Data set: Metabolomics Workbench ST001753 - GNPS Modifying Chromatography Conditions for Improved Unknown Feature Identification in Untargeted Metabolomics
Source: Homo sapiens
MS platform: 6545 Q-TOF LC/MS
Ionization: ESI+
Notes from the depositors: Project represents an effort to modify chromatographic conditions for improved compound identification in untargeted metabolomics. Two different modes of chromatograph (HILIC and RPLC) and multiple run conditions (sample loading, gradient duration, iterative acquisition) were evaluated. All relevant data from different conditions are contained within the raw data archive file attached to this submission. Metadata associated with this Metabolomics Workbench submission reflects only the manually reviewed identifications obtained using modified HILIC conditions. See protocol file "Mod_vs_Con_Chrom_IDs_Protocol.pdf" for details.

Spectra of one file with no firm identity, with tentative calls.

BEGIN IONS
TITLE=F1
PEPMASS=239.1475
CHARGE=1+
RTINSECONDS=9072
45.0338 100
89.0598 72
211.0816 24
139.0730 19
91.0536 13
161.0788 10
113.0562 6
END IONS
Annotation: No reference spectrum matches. Candidate ion formulas, none certain: C10H23O6+ (score 0.24, explains 57%). By mass alone: 89.0598 C4H9O2+, 45.0338 C2H5O+.

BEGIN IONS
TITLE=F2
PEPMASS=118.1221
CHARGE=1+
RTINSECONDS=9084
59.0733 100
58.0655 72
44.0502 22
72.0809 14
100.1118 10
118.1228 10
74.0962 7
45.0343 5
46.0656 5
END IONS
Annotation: Likely N,N-Diethylethanolamine, CCN(CC)CCO (C6H15NO, [M+H]+). Class: Organonitrogen compounds.
Structure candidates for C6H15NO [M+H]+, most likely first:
- N,N-Diethylethanolamine, CCN(CC)CCO 0.80
- other 0.20
Peaks:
- 44.0502 C2H6N+
- 45.0343 C2H5O+
- 46.0656 C2H8N+
- 58.0655 C3H8N+
- 72.0809 C4H10N+
- 74.0962 C4H12N+
- 100.1118 C6H14N+
- 118.1228 C6H16NO+ precursor

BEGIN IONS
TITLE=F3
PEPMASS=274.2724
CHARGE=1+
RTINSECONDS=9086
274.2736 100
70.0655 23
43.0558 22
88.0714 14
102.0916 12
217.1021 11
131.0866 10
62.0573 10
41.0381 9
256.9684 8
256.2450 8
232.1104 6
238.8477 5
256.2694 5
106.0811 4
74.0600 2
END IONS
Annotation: Likely formula C16H35NO2 ([M+H]+, ion C16H36NO2+).

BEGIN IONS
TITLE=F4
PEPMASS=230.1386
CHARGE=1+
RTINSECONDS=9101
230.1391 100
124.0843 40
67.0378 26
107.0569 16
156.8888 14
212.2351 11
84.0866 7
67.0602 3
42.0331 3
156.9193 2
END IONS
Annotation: Ion formula probably C12H16N5+. This spectrum alone may not be enough to confirm it.

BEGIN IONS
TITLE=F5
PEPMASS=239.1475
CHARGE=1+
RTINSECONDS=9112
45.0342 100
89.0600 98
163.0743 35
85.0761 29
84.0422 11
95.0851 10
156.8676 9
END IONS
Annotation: Likely pentaethylene glycol, OCCOCCOCCOCCOCCO (C10H22O6, [M+H]+). Class: Organooxygen compounds.
Structure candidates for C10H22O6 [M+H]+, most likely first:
- pentaethylene glycol, OCCOCCOCCOCCOCCO 0.73
- other 0.27
Peaks:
- 45.0342 C2H5O+
- 89.0600 C4H9O2+ (piece *CCOCCO)
- 95.0851 C7H11+

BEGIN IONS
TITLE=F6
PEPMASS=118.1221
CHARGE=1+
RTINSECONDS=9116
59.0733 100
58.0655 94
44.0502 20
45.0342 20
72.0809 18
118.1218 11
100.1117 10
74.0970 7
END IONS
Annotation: Likely N,N-Diethylethanolamine, CCN(CC)CCO (C6H15NO, [M+H]+). Class: Organonitrogen compounds.
Structure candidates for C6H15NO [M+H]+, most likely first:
- N,N-Diethylethanolamine, CCN(CC)CCO 0.80
- other 0.20
Peaks:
- 44.0502 C2H6N+
- 45.0342 C2H5O+
- 58.0655 C3H8N+
- 72.0809 C4H10N+
- 74.0970 C4H12N+
- 100.1117 C6H14N+
- 118.1218 C6H16NO+ precursor

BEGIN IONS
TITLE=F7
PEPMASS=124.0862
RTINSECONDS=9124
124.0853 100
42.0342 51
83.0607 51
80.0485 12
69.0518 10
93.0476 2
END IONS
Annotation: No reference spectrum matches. Candidate ion formulas, none certain: C6H10N3+ (score 0.68, explains 79%). Under C6H10N3+: assigned ions: 83.0607 C4H7N2+, 80.0485 C5H6N+, 42.0342 C2H4N+.

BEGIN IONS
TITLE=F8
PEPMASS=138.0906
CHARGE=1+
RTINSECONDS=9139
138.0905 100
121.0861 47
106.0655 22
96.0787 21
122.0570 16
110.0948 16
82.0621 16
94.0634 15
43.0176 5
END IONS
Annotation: Likely formula C8H11NO ([M+H]+, ion C8H12NO+).
